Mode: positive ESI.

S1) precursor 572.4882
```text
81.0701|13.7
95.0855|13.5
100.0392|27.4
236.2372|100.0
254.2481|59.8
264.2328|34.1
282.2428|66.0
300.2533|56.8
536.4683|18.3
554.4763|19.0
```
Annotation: A weak lead: Cer 33:1;O5, C33H65NO6, [M+H]+. Confidence 0.62. RT 587 s.
Peak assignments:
m/z 81.0701 C6H9+
m/z 95.0855 C7H11+
m/z 100.0392 C4H6NO2+
m/z 236.2372 C16H30N+
m/z 254.2481 C16H32NO+
m/z 264.2328 C17H30NO+
m/z 282.2428 C17H32NO2+
m/z 300.2533 C17H34NO3+
m/z 536.4683 C33H62NO4+
m/z 554.4763 C33H64NO5+

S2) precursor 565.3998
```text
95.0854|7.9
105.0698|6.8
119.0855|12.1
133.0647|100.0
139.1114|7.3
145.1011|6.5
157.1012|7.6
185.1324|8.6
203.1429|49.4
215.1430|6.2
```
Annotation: Fragments with one fitting formula: 157.1012 C12H13+, 145.1011 C11H13+, 119.0855 C9H11+, 105.0698 C8H9+, 95.0854 C7H11+. Tentative formulas, best first: C35H53N2O4+ 0.49. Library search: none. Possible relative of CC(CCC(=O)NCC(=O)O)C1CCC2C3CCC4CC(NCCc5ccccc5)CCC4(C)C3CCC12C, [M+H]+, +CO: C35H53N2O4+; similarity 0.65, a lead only. RT 593 s.

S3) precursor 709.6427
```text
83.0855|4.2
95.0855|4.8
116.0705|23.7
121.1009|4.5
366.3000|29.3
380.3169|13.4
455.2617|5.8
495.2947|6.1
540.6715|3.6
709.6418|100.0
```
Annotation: Fragments with one fitting formula: 121.1009 C9H13+, 116.0705 C5H10NO2+, 95.0855 C7H11+, 83.0855 C6H11+. Tentative formulas, best first: C43H85N2O5+ 0.25. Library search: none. RT 606 s.

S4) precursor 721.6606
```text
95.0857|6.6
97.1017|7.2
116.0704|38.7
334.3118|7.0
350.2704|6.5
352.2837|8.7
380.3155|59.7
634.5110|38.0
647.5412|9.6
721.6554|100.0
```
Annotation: Fragments with one fitting formula: 116.0704 C5H10NO2+, 97.1017 C7H13+, 95.0857 C7H11+. No confident formula. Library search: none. RT 606 s.

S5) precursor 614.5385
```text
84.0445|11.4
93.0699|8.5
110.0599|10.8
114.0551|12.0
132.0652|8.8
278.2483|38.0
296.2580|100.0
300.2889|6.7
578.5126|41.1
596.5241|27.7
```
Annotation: A weak lead: Cer 36:1;O5, C36H71NO6, [M+H]+. Confidence 0.82. RT 607 s.
Peak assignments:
m/z 84.0445 C4H6NO+
m/z 93.0699 C7H9+
m/z 110.0599 C6H8NO+
m/z 114.0551 C5H8NO2+
m/z 132.0652 C5H10NO3+
m/z 278.2483 C18H32NO+
m/z 296.2580 C18H34NO2+
m/z 300.2889 C18H38NO2+
m/z 578.5126 C36H68NO4+
m/z 596.5241 C36H70NO5+

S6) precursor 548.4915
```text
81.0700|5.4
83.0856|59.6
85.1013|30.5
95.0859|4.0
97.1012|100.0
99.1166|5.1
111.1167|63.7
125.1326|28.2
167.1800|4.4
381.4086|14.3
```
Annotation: Fragments with one fitting formula: 125.1326 C9H17+, 111.1167 C8H15+, 99.1166 C7H15+, 97.1012 C7H13+, 85.1013 C6H13+, 83.0856 C6H11+, 81.0700 C6H9+. Tentative formulas, best first: C37H62N3+ 0.09. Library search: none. RT 616 s.

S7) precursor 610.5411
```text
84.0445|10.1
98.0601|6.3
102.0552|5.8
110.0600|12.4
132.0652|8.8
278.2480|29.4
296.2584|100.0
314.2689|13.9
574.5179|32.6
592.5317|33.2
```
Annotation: Likely formula C37H71NO5 ([M+H]+, ion C37H72NO5+). Confidence 0.81. RT 620 s.
Peak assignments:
m/z 84.0445 C4H6NO+
m/z 98.0601 C5H8NO+
m/z 102.0552 C4H8NO2+
m/z 110.0600 C6H8NO+
m/z 132.0652 C5H10NO3+
m/z 278.2480 C18H32NO+
m/z 296.2584 C18H34NO2+
m/z 314.2689 C18H36NO3+
m/z 574.5179 C37H68NO3+
m/z 592.5317 C37H70NO4+

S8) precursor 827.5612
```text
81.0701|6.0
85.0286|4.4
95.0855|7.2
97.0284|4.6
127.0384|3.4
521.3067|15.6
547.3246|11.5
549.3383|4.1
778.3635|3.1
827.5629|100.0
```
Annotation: Fragments with one fitting formula: 97.0284 C5H5O2+, 95.0855 C7H11+, 85.0286 C4H5O2+, 81.0701 C6H9+. No confident formula. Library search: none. RT 647 s.

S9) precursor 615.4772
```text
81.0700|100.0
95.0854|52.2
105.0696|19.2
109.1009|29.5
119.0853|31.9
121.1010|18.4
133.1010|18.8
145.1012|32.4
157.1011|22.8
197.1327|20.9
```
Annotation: Tentative formulas, best first: C42H63O3+ 0.70. If right, neutral C42H62O3, [M+H]+. Assuming C42H63O3+: peaks explained: 197.1327 C15H17+, 157.1011 C12H13+, 145.1012 C11H13+, 133.1010 C10H13+, 121.1010 C9H13+, 119.0853 C9H11+, 109.1009 C8H13+, 105.0696 C8H9+, 95.0854 C7H11+, 81.0700 C6H9+. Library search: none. RT 652 s.

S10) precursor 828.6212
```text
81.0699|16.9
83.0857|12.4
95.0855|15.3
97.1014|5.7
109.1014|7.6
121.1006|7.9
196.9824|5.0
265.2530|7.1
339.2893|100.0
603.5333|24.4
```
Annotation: Fragments with one fitting formula: 121.1006 C9H13+, 109.1014 C8H13+, 97.1014 C7H13+, 95.0855 C7H11+, 83.0857 C6H11+, 81.0699 C6H9+. No confident formula. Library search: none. RT 704 s.

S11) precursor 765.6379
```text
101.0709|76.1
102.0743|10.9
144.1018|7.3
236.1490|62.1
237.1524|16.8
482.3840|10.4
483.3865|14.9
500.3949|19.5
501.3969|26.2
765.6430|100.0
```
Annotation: Fragments with one fitting formula: 144.1018 C7H14NO2+, 101.0709 C4H9N2O+. No confident formula. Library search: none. RT 710 s.

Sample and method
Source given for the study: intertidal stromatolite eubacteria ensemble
Instrument: Q Exactive
Preparation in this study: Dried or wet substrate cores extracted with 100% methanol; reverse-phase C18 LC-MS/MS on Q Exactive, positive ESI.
Sample: material: stromatolite substrate core; setting: Inflow of pool; time: day 2; extract: methanol (100%); method: C18 reverse phase, positive ESI, Q Exactive; core depth: bottom
Title: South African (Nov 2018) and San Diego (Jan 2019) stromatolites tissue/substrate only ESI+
